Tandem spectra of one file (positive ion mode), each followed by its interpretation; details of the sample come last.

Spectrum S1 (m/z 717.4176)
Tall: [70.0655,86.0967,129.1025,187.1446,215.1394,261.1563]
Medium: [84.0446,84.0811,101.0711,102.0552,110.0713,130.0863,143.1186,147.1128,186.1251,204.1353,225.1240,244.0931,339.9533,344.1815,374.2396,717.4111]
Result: Fragments with one fitting formula: 147.1128 C6H15N2O2+, 143.1186 C7H15N2O+, 110.0713 C5H8N3+, 102.0552 C4H8NO2+, 101.0711 C4H9N2O+, 86.0967 C5H12N+, 84.0811 C5H10N+, 84.0446 C4H6NO+, 70.0655 C4H8N+. Formula: undetermined. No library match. It comes off at 2.2 min.

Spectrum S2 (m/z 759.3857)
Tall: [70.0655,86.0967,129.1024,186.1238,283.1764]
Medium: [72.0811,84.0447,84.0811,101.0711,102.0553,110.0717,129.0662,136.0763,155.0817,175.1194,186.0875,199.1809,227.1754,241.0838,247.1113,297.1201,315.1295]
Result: Fragments with one fitting formula: 155.0817 C7H11N2O2+, 136.0763 C8H10NO+, 129.0662 C5H9N2O2+, 102.0553 C4H8NO2+, 101.0711 C4H9N2O+, 86.0967 C5H12N+, 84.0811 C5H10N+, 84.0447 C4H6NO+, 72.0811 C4H10N+, 70.0655 C4H8N+. Formula: undetermined. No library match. It comes off at 2.2 min.

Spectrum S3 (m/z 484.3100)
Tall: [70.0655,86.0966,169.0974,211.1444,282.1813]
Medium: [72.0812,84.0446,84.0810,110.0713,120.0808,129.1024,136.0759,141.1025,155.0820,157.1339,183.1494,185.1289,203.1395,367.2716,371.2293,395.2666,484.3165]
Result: Fragments with one fitting formula: 169.0974 C8H13N2O2+, 157.1339 C8H17N2O+, 155.0820 C7H11N2O2+, 141.1025 C7H13N2O+, 136.0759 C8H10NO+, 120.0808 C8H10N+, 110.0713 C5H8N3+, 86.0966 C5H12N+, 84.0810 C5H10N+, 84.0446 C4H6NO+, 72.0812 C4H10N+, 70.0655 C4H8N+. Formula: undetermined. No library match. It comes off at 2.7 min.

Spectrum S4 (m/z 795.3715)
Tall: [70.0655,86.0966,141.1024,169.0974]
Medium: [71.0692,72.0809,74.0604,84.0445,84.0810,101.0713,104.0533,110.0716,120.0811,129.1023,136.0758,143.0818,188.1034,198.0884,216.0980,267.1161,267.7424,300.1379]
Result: Ion formula probably C35H55N8O11S+. This ion alone may not settle the call. It comes off at 2.9 min.
Assigned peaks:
70.0655: C4H8N+
72.0809: C4H10N+
74.0604: C3H8NO+
84.0445: C4H6NO+
84.0810: C5H10N+
86.0966: C5H12N+
101.0713: C4H9N2O+
104.0533: C4H10NS+
110.0716: C5H8N3+
120.0811: C8H10N+
136.0758: C8H10NO+
141.1024: C7H13N2O+
143.0818: C6H11N2O2+
188.1034: C7H14N3O3+
198.0884: C8H12N3O3+
216.0980: C8H14N3O4+

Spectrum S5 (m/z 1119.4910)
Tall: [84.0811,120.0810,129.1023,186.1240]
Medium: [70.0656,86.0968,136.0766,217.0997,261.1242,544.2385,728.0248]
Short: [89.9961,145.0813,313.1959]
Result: Fragments with one fitting formula: 136.0766 C8H10NO+, 120.0810 C8H10N+, 86.0968 C5H12N+, 84.0811 C5H10N+, 70.0656 C4H8N+. Formula: undetermined. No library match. It comes off at 3.3 min.

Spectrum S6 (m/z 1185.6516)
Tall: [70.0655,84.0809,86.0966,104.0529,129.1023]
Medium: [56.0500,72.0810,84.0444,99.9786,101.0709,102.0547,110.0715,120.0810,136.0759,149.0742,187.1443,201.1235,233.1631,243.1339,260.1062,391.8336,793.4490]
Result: Fragments with one fitting formula: 136.0759 C8H10NO+, 120.0810 C8H10N+, 110.0715 C5H8N3+, 102.0547 C4H8NO2+, 101.0709 C4H9N2O+, 86.0966 C5H12N+, 84.0809 C5H10N+, 84.0444 C4H6NO+, 72.0810 C4H10N+, 70.0655 C4H8N+, 56.0500 C3H6N+. Formula: undetermined. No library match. It comes off at 4.0 min.

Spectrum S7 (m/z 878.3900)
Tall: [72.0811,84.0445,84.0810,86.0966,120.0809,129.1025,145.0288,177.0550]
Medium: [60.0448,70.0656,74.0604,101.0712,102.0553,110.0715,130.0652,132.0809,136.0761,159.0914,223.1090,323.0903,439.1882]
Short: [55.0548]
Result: Fragments with one fitting formula: 159.0914 C10H11N2+, 136.0761 C8H10NO+, 132.0809 C9H10N+, 130.0652 C9H8N+, 120.0809 C8H10N+, 110.0715 C5H8N3+, 102.0553 C4H8NO2+, 101.0712 C4H9N2O+, 86.0966 C5H12N+, 84.0810 C5H10N+, 84.0445 C4H6NO+, 74.0604 C3H8NO+, 72.0811 C4H10N+, 70.0656 C4H8N+, 60.0448 C2H6NO+. Formula: undetermined. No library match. It comes off at 4.1 min.

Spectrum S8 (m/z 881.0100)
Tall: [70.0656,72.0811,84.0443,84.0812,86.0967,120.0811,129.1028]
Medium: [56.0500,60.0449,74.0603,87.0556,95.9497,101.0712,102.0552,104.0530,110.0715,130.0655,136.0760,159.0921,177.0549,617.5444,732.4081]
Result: Fragments with one fitting formula: 159.0921 C10H11N2+, 136.0760 C8H10NO+, 130.0655 C9H8N+, 120.0811 C8H10N+, 110.0715 C5H8N3+, 102.0552 C4H8NO2+, 101.0712 C4H9N2O+, 87.0556 C3H7N2O+, 86.0967 C5H12N+, 84.0812 C5H10N+, 84.0443 C4H6NO+, 74.0603 C3H8NO+, 72.0811 C4H10N+, 70.0656 C4H8N+, 60.0449 C2H6NO+, 56.0500 C3H6N+. Formula: undetermined. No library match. It comes off at 4.2 min.

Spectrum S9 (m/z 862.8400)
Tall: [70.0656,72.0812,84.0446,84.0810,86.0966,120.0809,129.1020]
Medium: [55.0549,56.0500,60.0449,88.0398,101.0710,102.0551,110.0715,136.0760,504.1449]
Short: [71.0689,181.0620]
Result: Fragments with one fitting formula: 136.0760 C8H10NO+, 120.0809 C8H10N+, 110.0715 C5H8N3+, 102.0551 C4H8NO2+, 101.0710 C4H9N2O+, 88.0398 C3H6NO2+, 86.0966 C5H12N+, 84.0810 C5H10N+, 84.0446 C4H6NO+, 72.0812 C4H10N+, 70.0656 C4H8N+, 60.0449 C2H6NO+, 56.0500 C3H6N+, 55.0549 C4H7+. Formula: undetermined. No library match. It comes off at 4.7 min.

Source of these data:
Sample origin: Mus musculus
Mass spectrometer: Q Exactive
This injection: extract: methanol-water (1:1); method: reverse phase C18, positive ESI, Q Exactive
Dataset: ABX 3D Mouse Plates 1-16
MassIVE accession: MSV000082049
